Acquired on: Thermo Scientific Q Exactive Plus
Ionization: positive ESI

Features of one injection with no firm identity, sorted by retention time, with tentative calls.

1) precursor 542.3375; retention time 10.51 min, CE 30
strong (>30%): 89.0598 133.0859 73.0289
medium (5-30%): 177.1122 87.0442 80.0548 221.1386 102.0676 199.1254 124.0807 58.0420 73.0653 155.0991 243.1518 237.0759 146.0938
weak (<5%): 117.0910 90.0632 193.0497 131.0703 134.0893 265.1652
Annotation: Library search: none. Candidate ion formulas, none certain: C25H54NO7P2+ 0.26. Small ions: 133.0859 C6H13O3+, 89.0598 C4H9O2+, 87.0442 C4H7O2+, 73.0653 C4H9O+, 73.0289 C3H5O2+. The spectrum may be mixed.

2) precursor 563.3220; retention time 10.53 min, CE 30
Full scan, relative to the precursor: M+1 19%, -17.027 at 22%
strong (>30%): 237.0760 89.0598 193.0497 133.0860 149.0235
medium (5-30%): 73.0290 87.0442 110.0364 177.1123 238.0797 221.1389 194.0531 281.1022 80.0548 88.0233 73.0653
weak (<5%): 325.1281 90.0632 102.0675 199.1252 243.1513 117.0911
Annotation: Reads as multiply charged ion. This ion alone may not settle the call.

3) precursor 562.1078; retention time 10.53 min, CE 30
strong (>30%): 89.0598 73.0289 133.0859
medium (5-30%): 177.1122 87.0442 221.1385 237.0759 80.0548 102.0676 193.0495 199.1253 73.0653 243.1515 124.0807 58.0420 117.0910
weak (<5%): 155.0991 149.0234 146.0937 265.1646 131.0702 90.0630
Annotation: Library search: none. No confident formula. Small ions: 133.0859 C6H13O3+, 117.0910 C6H13O2+, 89.0598 C4H9O2+, 87.0442 C4H7O2+, 73.0653 C4H9O+, 73.0289 C3H5O2+. The spectrum may be mixed.

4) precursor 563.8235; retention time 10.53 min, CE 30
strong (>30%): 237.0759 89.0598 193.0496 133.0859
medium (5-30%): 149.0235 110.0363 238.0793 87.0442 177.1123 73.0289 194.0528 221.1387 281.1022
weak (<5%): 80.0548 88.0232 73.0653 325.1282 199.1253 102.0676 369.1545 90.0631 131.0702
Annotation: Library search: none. No confident formula. Small ions: 133.0859 C6H13O3+, 89.0598 C4H9O2+, 87.0442 C4H7O2+, 73.0289 C3H5O2+. The spectrum may be mixed.

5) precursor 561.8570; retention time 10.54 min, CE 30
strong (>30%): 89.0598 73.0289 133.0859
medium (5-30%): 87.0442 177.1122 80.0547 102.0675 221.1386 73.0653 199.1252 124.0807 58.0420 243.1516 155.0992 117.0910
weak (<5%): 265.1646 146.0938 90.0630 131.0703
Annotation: Reads as multiply charged ion. This ion alone may not settle the call. The spectrum may be mixed.

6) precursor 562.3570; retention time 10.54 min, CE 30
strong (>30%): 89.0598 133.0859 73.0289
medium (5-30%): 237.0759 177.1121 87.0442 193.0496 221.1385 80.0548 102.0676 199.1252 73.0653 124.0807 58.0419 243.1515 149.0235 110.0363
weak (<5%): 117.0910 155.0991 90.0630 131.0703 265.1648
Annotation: Tentative composition C28H52NO10+. This spectrum alone may not be enough to confirm it. The spectrum may be mixed.
Peak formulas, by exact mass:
237.0759: C12H13O5+
221.1385: C10H21O5+
193.0496: C10H9O4+
177.1121: C8H17O4+
149.0235: C8H5O3+
133.0859: C6H13O3+
117.0910: C6H13O2+
89.0598: C4H9O2+
87.0442: C4H7O2+
73.0653: C4H9O+
73.0289: C3H5O2+

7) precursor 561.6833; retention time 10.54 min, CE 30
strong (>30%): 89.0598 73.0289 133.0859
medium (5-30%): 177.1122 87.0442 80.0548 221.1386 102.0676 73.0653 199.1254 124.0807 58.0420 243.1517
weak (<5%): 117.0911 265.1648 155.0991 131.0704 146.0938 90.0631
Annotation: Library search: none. No confident formula. Small ions: 133.0859 C6H13O3+, 89.0598 C4H9O2+, 87.0442 C4H7O2+, 73.0653 C4H9O+, 73.0289 C3H5O2+. The spectrum may be mixed.

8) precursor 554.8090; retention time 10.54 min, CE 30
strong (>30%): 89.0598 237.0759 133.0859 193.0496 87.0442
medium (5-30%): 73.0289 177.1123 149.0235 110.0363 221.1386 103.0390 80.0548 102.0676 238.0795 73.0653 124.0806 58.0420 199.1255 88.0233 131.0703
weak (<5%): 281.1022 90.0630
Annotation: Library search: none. No confident formula. Small ions: 133.0859 C6H13O3+, 131.0703 C6H11O3+, 103.0390 C4H7O3+, 89.0598 C4H9O2+, 87.0442 C4H7O2+, 73.0653 C4H9O+, 73.0289 C3H5O2+. The spectrum may be mixed.

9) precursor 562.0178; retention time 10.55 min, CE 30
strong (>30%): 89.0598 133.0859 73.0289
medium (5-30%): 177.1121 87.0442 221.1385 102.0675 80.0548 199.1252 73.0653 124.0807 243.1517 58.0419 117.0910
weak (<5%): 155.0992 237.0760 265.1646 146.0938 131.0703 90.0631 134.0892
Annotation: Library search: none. No confident formula. Small ions: 133.0859 C6H13O3+, 117.0910 C6H13O2+, 89.0598 C4H9O2+, 87.0442 C4H7O2+, 73.0653 C4H9O+, 73.0289 C3H5O2+. The spectrum may be mixed.

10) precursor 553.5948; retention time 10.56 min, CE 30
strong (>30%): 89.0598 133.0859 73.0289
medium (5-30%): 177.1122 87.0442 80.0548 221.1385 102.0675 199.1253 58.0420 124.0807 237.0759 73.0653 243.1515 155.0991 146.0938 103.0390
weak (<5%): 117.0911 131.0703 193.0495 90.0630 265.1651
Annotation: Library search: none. No confident formula. Small ions: 133.0859 C6H13O3+, 103.0390 C4H7O3+, 89.0598 C4H9O2+, 87.0442 C4H7O2+, 73.0653 C4H9O+, 73.0289 C3H5O2+. The spectrum may be mixed.

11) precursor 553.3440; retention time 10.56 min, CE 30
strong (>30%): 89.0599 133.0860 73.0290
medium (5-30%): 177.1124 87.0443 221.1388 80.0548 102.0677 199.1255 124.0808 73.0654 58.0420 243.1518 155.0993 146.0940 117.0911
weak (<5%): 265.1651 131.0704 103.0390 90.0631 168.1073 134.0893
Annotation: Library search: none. No confident formula. Small ions: 133.0860 C6H13O3+, 117.0911 C6H13O2+, 89.0599 C4H9O2+, 87.0443 C4H7O2+, 73.0654 C4H9O+, 73.0290 C3H5O2+. The spectrum may be mixed.

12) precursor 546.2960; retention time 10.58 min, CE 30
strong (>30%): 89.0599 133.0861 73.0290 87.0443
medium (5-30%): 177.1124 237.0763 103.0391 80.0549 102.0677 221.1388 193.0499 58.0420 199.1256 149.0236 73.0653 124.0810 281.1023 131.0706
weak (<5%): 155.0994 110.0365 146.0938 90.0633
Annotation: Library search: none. Candidate ion formulas, none certain: C23H50NO9P2+ 0.11. Small ions: 133.0861 C6H13O3+, 131.0706 C6H11O3+, 103.0391 C4H7O3+, 89.0599 C4H9O2+, 87.0443 C4H7O2+, 73.0653 C4H9O+, 73.0290 C3H5O2+. The spectrum may be mixed.

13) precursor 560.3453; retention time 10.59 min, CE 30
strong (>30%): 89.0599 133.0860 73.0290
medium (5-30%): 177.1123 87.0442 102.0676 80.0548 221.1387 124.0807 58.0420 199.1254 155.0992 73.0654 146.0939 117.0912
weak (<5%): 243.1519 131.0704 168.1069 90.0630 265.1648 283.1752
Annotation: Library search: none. Candidate ion formulas, none certain: C27H51N3O7P+ 0.09. Small ions: 133.0860 C6H13O3+, 117.0912 C6H13O2+, 89.0599 C4H9O2+, 87.0442 C4H7O2+, 73.0654 C4H9O+, 73.0290 C3H5O2+. The spectrum may be mixed.

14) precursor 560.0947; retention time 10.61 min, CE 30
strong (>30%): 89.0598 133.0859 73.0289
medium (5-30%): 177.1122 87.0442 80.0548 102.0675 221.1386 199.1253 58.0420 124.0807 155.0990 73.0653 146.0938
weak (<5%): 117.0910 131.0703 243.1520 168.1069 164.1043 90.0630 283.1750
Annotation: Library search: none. No confident formula. Small ions: 133.0859 C6H13O3+, 89.0598 C4H9O2+, 87.0442 C4H7O2+, 73.0653 C4H9O+, 73.0289 C3H5O2+. The spectrum may be mixed.

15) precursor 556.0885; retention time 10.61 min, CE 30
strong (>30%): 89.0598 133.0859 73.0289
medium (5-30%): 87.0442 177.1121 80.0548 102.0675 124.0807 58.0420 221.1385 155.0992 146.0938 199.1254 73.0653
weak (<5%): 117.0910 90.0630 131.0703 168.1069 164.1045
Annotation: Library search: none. No confident formula. Small ions: 133.0859 C6H13O3+, 89.0598 C4H9O2+, 87.0442 C4H7O2+, 73.0653 C4H9O+, 73.0289 C3H5O2+. The spectrum may be mixed.

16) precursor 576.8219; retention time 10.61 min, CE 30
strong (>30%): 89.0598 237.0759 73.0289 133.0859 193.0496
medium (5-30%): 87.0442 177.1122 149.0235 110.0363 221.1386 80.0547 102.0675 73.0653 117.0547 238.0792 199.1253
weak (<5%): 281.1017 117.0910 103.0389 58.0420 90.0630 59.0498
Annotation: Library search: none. No confident formula. Small ions: 133.0859 C6H13O3+, 117.0547 C5H9O3+, 89.0598 C4H9O2+, 87.0442 C4H7O2+, 73.0653 C4H9O+, 73.0289 C3H5O2+. The spectrum may be mixed.

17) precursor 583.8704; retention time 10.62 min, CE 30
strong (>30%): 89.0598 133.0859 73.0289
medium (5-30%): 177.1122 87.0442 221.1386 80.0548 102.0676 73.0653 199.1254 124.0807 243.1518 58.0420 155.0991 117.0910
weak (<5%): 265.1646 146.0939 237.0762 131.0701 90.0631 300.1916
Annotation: Reads as multiply charged ion. This ion alone may not settle the call. The spectrum may be mixed.

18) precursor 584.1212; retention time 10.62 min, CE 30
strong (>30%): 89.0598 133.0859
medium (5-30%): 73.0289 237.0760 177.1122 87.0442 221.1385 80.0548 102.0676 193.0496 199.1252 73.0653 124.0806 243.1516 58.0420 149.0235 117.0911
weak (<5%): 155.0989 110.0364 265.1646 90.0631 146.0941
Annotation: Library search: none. No confident formula. Small ions: 133.0859 C6H13O3+, 117.0911 C6H13O2+, 89.0598 C4H9O2+, 87.0442 C4H7O2+, 73.0653 C4H9O+, 73.0289 C3H5O2+. The spectrum may be mixed.

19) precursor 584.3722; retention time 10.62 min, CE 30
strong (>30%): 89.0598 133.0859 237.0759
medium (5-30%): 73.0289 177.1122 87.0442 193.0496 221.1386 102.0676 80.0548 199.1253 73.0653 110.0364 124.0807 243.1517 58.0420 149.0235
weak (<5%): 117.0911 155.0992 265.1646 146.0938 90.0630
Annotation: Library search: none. Candidate ion formulas, none certain: C31H55NO7P+ 0.55. If right, neutral C31H54NO7P, [M+H]+. Under C31H55NO7P+: main product ions: 193.0496 C10H9O4+, 149.0235 C8H5O3+, 117.0911 C6H13O2+, 87.0442 C4H7O2+, 73.0653 C4H9O+, 73.0289 C3H5O2+. The spectrum may be mixed.

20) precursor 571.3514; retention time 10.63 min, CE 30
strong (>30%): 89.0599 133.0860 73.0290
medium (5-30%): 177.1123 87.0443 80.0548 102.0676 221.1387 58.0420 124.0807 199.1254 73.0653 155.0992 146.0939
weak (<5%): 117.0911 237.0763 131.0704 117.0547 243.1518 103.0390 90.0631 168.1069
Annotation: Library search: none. No confident formula. Small ions: 133.0860 C6H13O3+, 89.0599 C4H9O2+, 87.0443 C4H7O2+, 73.0653 C4H9O+, 73.0290 C3H5O2+. The spectrum may be mixed.

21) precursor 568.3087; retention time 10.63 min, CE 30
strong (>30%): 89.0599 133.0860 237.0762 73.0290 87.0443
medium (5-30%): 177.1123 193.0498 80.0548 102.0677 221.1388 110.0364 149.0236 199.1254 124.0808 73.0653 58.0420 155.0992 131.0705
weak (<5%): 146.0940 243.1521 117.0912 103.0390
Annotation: Tentative composition C25H42N7O8+. This spectrum alone may not be enough to confirm it. The spectrum may be mixed.
Ranked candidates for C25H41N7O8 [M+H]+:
0.10 CC(NC(=O)C1CCCN1)C(=O)NCC(=O)N1CCCC1C(=O)NC(C(=O)NC(CCC(N)=O)C(=O)O)C(C)C (in silico)
0.90 something else
Peak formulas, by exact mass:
237.0762: C12H13O5+
221.1388: C10H21O5+
193.0498: C10H9O4+
177.1123: C8H17O4+
149.0236: C8H5O3+
133.0860: C6H13O3+
131.0705: C6H11O3+
117.0912: C6H13O2+
110.0364: C6H6O2+•
103.0390: C4H7O3+
89.0599: C4H9O2+
87.0443: C4H7O2+
73.0653: C4H9O+
73.0290: C3H5O2+

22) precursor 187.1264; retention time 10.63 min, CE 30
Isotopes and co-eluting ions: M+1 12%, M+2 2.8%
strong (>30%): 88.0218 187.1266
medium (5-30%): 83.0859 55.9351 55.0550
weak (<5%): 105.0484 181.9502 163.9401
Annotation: [M+H]+ of C9H18N2S; a weak lead is 3-cyclohexyl-1,1-dimethylthiourea, CN(C)C(=S)NC1CCCCC1 or something close to it.
Ranked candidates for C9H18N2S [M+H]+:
0.47 3-cyclohexyl-1,1-dimethylthiourea, CN(C)C(=S)NC1CCCCC1
0.53 something else
Peak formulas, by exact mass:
187.1266: C9H19N2S+ precursor
105.0484: C3H9N2S+ loss of C6H10
88.0218: C3H6NS+ loss of C6H13N
83.0859: C6H11+ loss of C3H8N2S
55.0550: C4H7+ loss of C5H12N2S
